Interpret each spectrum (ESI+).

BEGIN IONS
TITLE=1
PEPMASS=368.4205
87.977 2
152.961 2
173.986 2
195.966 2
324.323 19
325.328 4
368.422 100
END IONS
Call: Tentative composition C25H54N+. This scan alone may not settle the call. Retention 12.6 min.

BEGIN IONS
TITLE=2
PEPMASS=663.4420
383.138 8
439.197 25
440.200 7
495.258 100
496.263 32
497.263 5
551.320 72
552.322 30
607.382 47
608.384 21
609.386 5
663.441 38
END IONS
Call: Neutral losses: C4H8 to 607.382. Ranked ion formulas (unconfirmed): C38H63O9+ 0.10. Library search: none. Retention 11.8 min.

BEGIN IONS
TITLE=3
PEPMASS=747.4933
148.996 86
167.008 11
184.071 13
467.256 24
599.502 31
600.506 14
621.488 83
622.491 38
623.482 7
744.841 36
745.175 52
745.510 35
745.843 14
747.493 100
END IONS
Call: Main product ions: 167.008 C2H9NaO5P+, 148.996 C2H7NaO4P+. Likely CCCCCC=CCC=CCCCCCCCC(=O)OCC(COP(=O)(O)OCC)OC(=O)CCCCCCCC=CCC=CCCCCC or a close isomer (C41H73O8P, [M+Na]+). Class: Glycerophospholipids. Estimated probability 0.83. Retention 13.1 min.
Chance of each structure for C41H73O8P [M+Na]+: CCCCCC=CCC=CCCCCCCCC(=O)OCC(COP(=O)(O)OCC)OC(=O)CCCCCCCC=CCC=CCCCCC, p=30%; CCCC=CCC=CCCCCCCCC(=O)OCC(COP(=O)(O)OCC)OC(=O)CCCCCCCCCC=CCC=CCCCCC, p=21%; CCCCC=CCC=CCCCCCCCC(=O)OCC(COP(=O)(O)OCC)OC(=O)CCCCCCCC=CCC=CCCCCCC, p=7%; none of these, p=42%

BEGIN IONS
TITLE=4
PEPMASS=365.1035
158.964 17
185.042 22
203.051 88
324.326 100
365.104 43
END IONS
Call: Neutral losses: C6H10O5 to 203.051, C6H12O6 to 185.042. Tentative composition C12H22NaO11+. Retention 13.1 min.

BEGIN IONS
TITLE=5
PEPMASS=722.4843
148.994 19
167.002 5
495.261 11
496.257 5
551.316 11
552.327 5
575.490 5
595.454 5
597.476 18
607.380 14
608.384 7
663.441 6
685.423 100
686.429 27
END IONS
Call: Tentative composition C39H71NaO8P+. What was isolated is the M+1 isotope of that ion. Retention 11.8 min.

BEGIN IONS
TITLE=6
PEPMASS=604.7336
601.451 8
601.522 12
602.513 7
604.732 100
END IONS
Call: Likely inorganic or metal-containing ion. Estimated probability 0.80. Retention 11.0 min.

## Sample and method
Source given for the study: food metagenome
MS platform: maXis
Preparation in this study: Standard ethanol extraction of food; C18 reversed-phase UHPLC, Bruker maXis Impact QTOF, positive polarity LC-MS/MS.
Sample: material: Orange_raw; method: C18 UHPLC, positive mode, maXis Impact; extract: ethanol
Title: GFOP - Food - plate26 fruit/veg mixed
Accession: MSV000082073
